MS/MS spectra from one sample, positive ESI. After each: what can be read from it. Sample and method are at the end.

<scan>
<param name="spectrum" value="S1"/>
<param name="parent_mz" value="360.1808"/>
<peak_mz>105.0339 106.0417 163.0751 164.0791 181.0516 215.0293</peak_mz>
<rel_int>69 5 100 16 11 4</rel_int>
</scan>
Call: [M+NH4]+ of C20H22O5; best candidate, uncertain: Di(propylene glycol) dibenzoate, CC(COCC(C)OC(=O)c1ccccc1)OC(=O)c1ccccc1. Estimated probability 0.63. tR 1.7 min.
Chance of each structure for C20H22O5 [M+NH4]+: Di(propylene glycol) dibenzoate, CC(COCC(C)OC(=O)c1ccccc1)OC(=O)c1ccccc1, p=63%; 2-(2-benzoyloxypropoxy)propyl benzoate, CC(COC(=O)c1ccccc1)OCC(C)OC(=O)c1ccccc1, p=14%; 2-(1-benzoyloxypropan-2-yloxy)propyl benzoate, CC(COC(=O)c1ccccc1)OC(C)COC(=O)c1ccccc1, p=6%; 3-(3-benzoyloxypropoxy)propyl benzoate, O=C(OCCCOCCCOC(=O)c1ccccc1)c1ccccc1, p=4%; other, p=13%
Peak assignments: 105.0339 C7H5O+; 163.0751 C10H11O2+; 181.0516 C9H9O4+

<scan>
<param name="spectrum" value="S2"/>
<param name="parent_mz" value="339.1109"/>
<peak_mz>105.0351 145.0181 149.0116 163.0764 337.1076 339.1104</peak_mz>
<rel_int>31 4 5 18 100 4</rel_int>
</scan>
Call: [M+Na]+ of C18H18O5, probably Diethylene glycol dibenzoate, O=C(OCCOCCOC(=O)c1ccccc1)c1ccccc1. What was isolated is the M+2 isotope of that ion. Estimated probability 0.70. tR 1.7 min.

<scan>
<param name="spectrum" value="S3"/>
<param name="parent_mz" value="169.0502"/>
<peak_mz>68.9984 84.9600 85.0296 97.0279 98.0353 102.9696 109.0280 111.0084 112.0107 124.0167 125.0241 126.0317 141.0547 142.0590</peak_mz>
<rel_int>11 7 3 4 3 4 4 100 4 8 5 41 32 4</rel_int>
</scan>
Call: [M+H]+ of C8H8O4; best candidate, uncertain: 2,6-Dimethoxyquinone, COC1=CC(=O)C=C(OC)C1=O. Estimated probability 0.60. tR 1.8 min.
Chance of each structure for C8H8O4 [M+H]+: 2,6-Dimethoxyquinone, COC1=CC(=O)C=C(OC)C1=O, p=60%; 2,5-Dimethoxy-1,4-benzoquinone, COC1=CC(=O)C(OC)=CC1=O, p=14%; 4,5-dimethoxycyclohexa-3,5-diene-1,2-dione, COC1=CC(=O)C(=O)C=C1OC, p=5%; 3,5-dimethoxycyclohexa-3,5-diene-1,2-dione, COC1=CC(=O)C(=O)C(OC)=C1, p=4%; other, p=17%
Peak assignments: 68.9984 C3HO2+; 111.0084 C5H3O3+ loss of C3H6O; 125.0241 C6H5O3+ loss of C2H4O; 141.0547 C7H9O3+ loss of CO

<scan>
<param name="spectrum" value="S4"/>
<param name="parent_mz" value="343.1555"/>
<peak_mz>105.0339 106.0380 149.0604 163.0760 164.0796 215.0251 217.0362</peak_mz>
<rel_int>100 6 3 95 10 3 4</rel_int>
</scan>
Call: [M+H]+ of C20H22O5; best candidate, uncertain: Di(propylene glycol) dibenzoate, CC(COCC(C)OC(=O)c1ccccc1)OC(=O)c1ccccc1. Likely class: Benzene and substituted derivatives. Estimated probability 0.60. tR 1.9 min.
Chance of each structure for C20H22O5 [M+H]+: Di(propylene glycol) dibenzoate, CC(COCC(C)OC(=O)c1ccccc1)OC(=O)c1ccccc1, p=60%; 2-(2-benzoyloxypropoxy)propyl benzoate, CC(COC(=O)c1ccccc1)OCC(C)OC(=O)c1ccccc1, p=11%; 3-(3-benzoyloxypropoxy)propyl benzoate, O=C(OCCCOCCCOC(=O)c1ccccc1)c1ccccc1, p=10%; 2-(1-benzoyloxypropan-2-yloxy)propyl benzoate, CC(COC(=O)c1ccccc1)OC(C)COC(=O)c1ccccc1, p=9%; other, p=10%
Peak assignments: 105.0339 C7H5O+; 163.0760 C10H11O2+

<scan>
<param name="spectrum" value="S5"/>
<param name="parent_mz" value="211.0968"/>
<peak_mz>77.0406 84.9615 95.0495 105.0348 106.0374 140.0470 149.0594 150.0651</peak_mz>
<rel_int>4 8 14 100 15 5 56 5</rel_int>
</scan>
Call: [M+H]+ of C11H14O4, probably 2-(2-Hydroxyethoxy)ethyl benzoate, O=C(OCCOCCO)c1ccccc1. Estimated probability 0.75. tR 2.0 min.
Chance of each structure for C11H14O4 [M+H]+: 2-(2-Hydroxyethoxy)ethyl benzoate, O=C(OCCOCCO)c1ccccc1, p=75%; other, p=25%
Peak assignments: 95.0495 C6H7O+; 105.0348 C7H5O+ benzoyl; 149.0594 C9H9O2+ loss of C2H6O2

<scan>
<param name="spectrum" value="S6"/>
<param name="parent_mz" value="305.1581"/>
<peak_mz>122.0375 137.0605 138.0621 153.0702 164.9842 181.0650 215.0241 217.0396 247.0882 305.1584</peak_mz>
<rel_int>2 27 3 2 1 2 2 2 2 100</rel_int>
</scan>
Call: [M+Na]+ of C12H26O7, probably Hexaethylene glycol, OCCOCCOCCOCCOCCOCCO. Another ion of the same compound would help confirm this. Estimated probability 0.79. tR 2.0 min.
Peak assignments: 137.0605 C8H9O2+; 305.1584 precursor

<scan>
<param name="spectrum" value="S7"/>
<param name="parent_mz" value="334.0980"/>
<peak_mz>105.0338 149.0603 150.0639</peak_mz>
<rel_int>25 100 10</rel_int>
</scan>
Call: No annotation. tR 2.1 min.

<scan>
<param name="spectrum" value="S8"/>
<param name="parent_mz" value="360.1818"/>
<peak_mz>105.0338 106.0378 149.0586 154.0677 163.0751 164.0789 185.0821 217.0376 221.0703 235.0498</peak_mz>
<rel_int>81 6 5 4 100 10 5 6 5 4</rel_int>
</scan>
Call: [M+NH4]+ of C20H22O5; best candidate, uncertain: Di(propylene glycol) dibenzoate, CC(COCC(C)OC(=O)c1ccccc1)OC(=O)c1ccccc1. Estimated probability 0.62. tR 2.2 min.
Chance of each structure for C20H22O5 [M+NH4]+: Di(propylene glycol) dibenzoate, CC(COCC(C)OC(=O)c1ccccc1)OC(=O)c1ccccc1, p=62%; 2-(2-benzoyloxypropoxy)propyl benzoate, CC(COC(=O)c1ccccc1)OCC(C)OC(=O)c1ccccc1, p=14%; 2-(1-benzoyloxypropan-2-yloxy)propyl benzoate, CC(COC(=O)c1ccccc1)OC(C)COC(=O)c1ccccc1, p=6%; 3-(3-benzoyloxypropoxy)propyl benzoate, O=C(OCCCOCCCOC(=O)c1ccccc1)c1ccccc1, p=4%; other, p=14%
Peak assignments: 105.0338 C7H5O+; 149.0586 C9H9O2+; 163.0751 C10H11O2+; 185.0821 C9H13O4+

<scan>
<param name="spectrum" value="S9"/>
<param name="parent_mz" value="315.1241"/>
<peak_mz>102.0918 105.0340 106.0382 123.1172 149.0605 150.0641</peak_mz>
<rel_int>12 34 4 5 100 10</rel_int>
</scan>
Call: [M+H]+ of C18H18O5; best candidate, uncertain: Diethylene glycol dibenzoate, O=C(OCCOCCOC(=O)c1ccccc1)c1ccccc1. Estimated probability 0.56. tR 2.4 min.
Chance of each structure for C18H18O5 [M+H]+: Diethylene glycol dibenzoate, O=C(OCCOCCOC(=O)c1ccccc1)c1ccccc1, p=56%; other, p=44%
Peak assignments: 105.0340 C7H5O+; 149.0605 C9H9O2+

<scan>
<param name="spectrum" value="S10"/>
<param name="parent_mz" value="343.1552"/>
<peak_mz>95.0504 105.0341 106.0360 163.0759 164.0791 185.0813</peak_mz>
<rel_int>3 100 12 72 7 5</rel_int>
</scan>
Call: [M+H]+ of C20H22O5; best candidate, uncertain: Di(propylene glycol) dibenzoate, CC(COCC(C)OC(=O)c1ccccc1)OC(=O)c1ccccc1. Estimated probability 0.60. tR 2.4 min.
Chance of each structure for C20H22O5 [M+H]+: Di(propylene glycol) dibenzoate, CC(COCC(C)OC(=O)c1ccccc1)OC(=O)c1ccccc1, p=60%; 2-(2-benzoyloxypropoxy)propyl benzoate, CC(COC(=O)c1ccccc1)OCC(C)OC(=O)c1ccccc1, p=11%; 3-(3-benzoyloxypropoxy)propyl benzoate, O=C(OCCCOCCCOC(=O)c1ccccc1)c1ccccc1, p=10%; 2-(1-benzoyloxypropan-2-yloxy)propyl benzoate, CC(COC(=O)c1ccccc1)OC(C)COC(=O)c1ccccc1, p=9%; other, p=10%
Peak assignments: 105.0341 C7H5O+; 163.0759 C10H11O2+; 185.0813 C9H13O4+

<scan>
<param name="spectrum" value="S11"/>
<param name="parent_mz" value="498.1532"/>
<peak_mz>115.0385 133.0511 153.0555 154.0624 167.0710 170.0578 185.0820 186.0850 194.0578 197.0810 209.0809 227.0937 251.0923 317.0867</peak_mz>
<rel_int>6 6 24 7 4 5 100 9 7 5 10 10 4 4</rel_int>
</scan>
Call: Best ion formula, uncertain: C19H29N3NaO9S+. Another ion of the same compound would help confirm this. Estimated probability 0.82. tR 2.5 min.
Peak assignments: 133.0511 C5H9O4+; 153.0555 C8H9O3+; 185.0820 C9H13O4+

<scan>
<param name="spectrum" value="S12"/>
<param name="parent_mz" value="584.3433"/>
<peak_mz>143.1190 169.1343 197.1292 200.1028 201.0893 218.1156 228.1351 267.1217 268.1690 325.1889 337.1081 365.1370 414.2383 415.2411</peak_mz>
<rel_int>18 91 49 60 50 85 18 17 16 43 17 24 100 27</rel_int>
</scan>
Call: Likely formula C26H45N7O8 ([M+H]+, ion C26H46N7O8+). A better scan would help confirm this. Estimated probability 0.82. tR 2.5 min.
Peak assignments: 143.1190 C7H15N2O+; 169.1343 C9H17N2O+; 197.1292 C10H17N2O2+; 200.1028 C8H14N3O3+; 228.1351 C10H18N3O3+; 337.1081 C9H17N6O8+; 365.1370 C17H21N2O7+

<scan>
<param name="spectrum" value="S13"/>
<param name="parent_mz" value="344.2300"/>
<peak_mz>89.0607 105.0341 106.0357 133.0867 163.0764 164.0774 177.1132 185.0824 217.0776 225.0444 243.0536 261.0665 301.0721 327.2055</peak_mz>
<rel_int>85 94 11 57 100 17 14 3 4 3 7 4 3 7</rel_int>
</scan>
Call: [M+NH4]+ of C14H30O8, probably heptaethylene glycol, OCCOCCOCCOCCOCCOCCOCCO. Estimated probability 0.88. tR 2.6 min.
Chance of each structure for C14H30O8 [M+NH4]+: heptaethylene glycol, OCCOCCOCCOCCOCCOCCOCCO, p=88%; other, p=12%
Peak assignments: 89.0607 C4H9O2+; 105.0341 C7H5O+; 133.0867 C6H13O3+; 163.0764 C10H11O2+; 177.1132 C8H17O4+; 327.2055 C14H31O8+ loss of NH3

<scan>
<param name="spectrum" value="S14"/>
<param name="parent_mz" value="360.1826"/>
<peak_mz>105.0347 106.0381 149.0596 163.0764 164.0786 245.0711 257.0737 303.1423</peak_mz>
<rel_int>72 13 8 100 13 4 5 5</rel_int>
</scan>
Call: [M+NH4]+ of C20H22O5; best candidate, uncertain: Di(propylene glycol) dibenzoate, CC(COCC(C)OC(=O)c1ccccc1)OC(=O)c1ccccc1. Estimated probability 0.62. tR 2.7 min.
Chance of each structure for C20H22O5 [M+NH4]+: Di(propylene glycol) dibenzoate, CC(COCC(C)OC(=O)c1ccccc1)OC(=O)c1ccccc1, p=62%; 2-(2-benzoyloxypropoxy)propyl benzoate, CC(COC(=O)c1ccccc1)OCC(C)OC(=O)c1ccccc1, p=14%; 2-(1-benzoyloxypropan-2-yloxy)propyl benzoate, CC(COC(=O)c1ccccc1)OC(C)COC(=O)c1ccccc1, p=6%; 3-(3-benzoyloxypropoxy)propyl benzoate, O=C(OCCCOCCCOC(=O)c1ccccc1)c1ccccc1, p=4%; other, p=14%
Peak assignments: 105.0347 C7H5O+; 149.0596 C9H9O2+; 163.0764 C10H11O2+

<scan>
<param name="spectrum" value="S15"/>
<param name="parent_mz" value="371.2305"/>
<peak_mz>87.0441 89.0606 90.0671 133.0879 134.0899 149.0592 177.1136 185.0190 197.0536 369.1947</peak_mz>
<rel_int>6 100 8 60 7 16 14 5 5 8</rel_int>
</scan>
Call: [M+H]+ of C16H34O9, probably Octaethylene glycol, OCCOCCOCCOCCOCCOCCOCCOCCO. Estimated probability 0.90. tR 2.8 min.
Chance of each structure for C16H34O9 [M+H]+: Octaethylene glycol, OCCOCCOCCOCCOCCOCCOCCOCCO, p=90%; other, p=10%
Peak assignments: 87.0441 C4H7O2+; 89.0606 C4H9O2+; 133.0879 C6H13O3+; 149.0592 C9H9O2+; 177.1136 C8H17O4+

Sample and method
Organism: Homo sapiens
Acquired on: maXis
Preparation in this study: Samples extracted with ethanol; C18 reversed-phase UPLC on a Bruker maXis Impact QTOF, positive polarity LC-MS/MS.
Method: C18 RP-UPLC maXis Impact positive mode
Clinical group: healthy late preterm infant
Material: oral cavity swab
Accession: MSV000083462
